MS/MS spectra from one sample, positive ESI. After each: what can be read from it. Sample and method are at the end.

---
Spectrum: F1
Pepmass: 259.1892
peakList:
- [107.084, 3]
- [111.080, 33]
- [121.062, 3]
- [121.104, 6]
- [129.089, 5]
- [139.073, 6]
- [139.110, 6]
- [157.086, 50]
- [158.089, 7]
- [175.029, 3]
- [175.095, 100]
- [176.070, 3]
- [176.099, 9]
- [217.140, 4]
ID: Candidate ion formulas, none certain: C14H27O4+ 0.55. The first would be C14H26O4 as [M+H]+. Assuming C14H27O4+: peaks explained: 175.095 C8H15O4+, 157.086 C8H13O3+, 111.080 C7H11O+. Observed at 6.1 min.

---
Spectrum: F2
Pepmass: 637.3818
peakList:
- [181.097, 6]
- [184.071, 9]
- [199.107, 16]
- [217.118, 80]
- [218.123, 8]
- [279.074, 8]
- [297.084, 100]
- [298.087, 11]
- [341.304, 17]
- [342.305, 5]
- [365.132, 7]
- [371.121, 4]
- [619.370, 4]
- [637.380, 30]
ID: Candidate ion formulas, none certain: C32H53N4O9+ 0.18. Observed at 6.1 min.

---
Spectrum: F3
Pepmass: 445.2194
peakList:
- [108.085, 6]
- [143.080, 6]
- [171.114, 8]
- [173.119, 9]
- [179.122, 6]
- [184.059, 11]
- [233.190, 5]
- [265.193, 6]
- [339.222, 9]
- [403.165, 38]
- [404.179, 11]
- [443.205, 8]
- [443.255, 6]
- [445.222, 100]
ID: Best ion formula, uncertain: C20H38NaO7S+. A better scan would help confirm this. Observed at 6.5 min.

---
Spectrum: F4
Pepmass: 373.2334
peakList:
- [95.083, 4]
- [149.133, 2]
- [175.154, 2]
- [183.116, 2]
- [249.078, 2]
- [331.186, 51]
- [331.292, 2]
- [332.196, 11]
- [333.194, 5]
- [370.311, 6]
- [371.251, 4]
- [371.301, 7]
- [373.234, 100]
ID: Precursor loses C3H6 to 331.186. Candidate ion formulas, none certain: C18H33N2O6+ 0.09. Observed at 7.2 min.

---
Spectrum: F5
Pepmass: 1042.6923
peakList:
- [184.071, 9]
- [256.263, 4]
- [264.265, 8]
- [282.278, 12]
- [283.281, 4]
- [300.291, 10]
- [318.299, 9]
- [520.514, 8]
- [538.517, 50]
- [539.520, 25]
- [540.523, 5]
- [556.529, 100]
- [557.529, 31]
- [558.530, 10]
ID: Best ion formula, uncertain: C52H100NO19+. Some main peaks are unassigned, so the spectrum may be mixed. Observed at 7.8 min.

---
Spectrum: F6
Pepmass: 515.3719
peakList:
- [105.069, 24, "C8H9+"]
- [133.101, 24, "C10H13+"]
- [135.116, 24, "C10H15+"]
- [147.116, 34, "C11H15+"]
- [161.133, 24, "C12H17+"]
- [173.132, 25, "C13H17+"]
- [175.150, 23]
- [187.151, 49]
- [189.158, 33]
- [191.143, 22, "C13H19O+"]
- [191.178, 100, "C14H23+"]
- [192.182, 21]
- [203.176, 23]
- [515.373, 25]
ID: Likely formula C32H50O5 ([M+H]+, ion C32H51O5+). Observed at 7.9 min.
Ranked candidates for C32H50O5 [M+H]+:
COC(=O)C12CCC(C(C)=O)C1C1CCC3C4(C)CCC(OC(C)=O)C(C)(C)C4CCC3(C)C1(C)CC2, p=0.12
none of these, p=0.88

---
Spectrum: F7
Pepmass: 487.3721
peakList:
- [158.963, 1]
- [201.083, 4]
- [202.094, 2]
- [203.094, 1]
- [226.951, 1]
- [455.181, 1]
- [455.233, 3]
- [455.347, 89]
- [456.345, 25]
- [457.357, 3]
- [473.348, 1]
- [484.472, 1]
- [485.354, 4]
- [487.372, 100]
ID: Precursor loses CH4O to 455.347. Candidate ion formulas, none certain: C26H51N2O6+ 0.10. Observed at 8.8 min.

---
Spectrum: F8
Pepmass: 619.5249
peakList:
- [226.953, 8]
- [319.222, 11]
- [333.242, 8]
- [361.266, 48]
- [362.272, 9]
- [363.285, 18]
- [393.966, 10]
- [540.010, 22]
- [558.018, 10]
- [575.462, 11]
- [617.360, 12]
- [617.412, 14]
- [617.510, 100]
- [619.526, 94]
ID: Candidate ion formulas, none certain: C34H71N2O7+ 0.11. Observed at 10.1 min.

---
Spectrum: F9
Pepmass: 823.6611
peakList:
- [146.981, 47, "C2H5NaO4P+"]
- [158.963, 18]
- [184.076, 16, "C12H10NO+"]
- [200.956, 14]
- [222.015, 11]
- [226.946, 24]
- [640.601, 100]
- [641.603, 69]
- [642.607, 21]
- [690.665, 10]
- [740.523, 12]
- [764.587, 74, "C43H84NNaO6P+ loss of C3H9N"]
- [765.592, 42, "C42H83N2NaO6P+ loss of C4H10"]
- [823.663, 54, "C46H93N2NaO6P+ (precursor)"]
ID: Likely formula C46H93N2O6P ([M+Na]+, ion C46H93N2NaO6P+). Observed at 12.1 min.

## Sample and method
Source given for the study: animalia
Acquired on: maXis
Preparation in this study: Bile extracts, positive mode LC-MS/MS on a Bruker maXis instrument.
Method: positive mode LC-MS/MS, maXis
Material: bile
Dataset: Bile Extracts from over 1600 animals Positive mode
